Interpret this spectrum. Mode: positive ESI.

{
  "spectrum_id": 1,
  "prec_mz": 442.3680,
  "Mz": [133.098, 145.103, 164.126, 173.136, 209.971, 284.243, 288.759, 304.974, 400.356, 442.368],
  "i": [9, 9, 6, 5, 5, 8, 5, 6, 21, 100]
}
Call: Losses from the precursor: C2H2O to 400.356. Elutes at 450 s.

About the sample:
Sample origin: Mus musculus
Acquired on: Bruker impact HD (Q-TOF)
Preparation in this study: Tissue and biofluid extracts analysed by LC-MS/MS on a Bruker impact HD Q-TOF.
Time: embryonic day 17.5
Project: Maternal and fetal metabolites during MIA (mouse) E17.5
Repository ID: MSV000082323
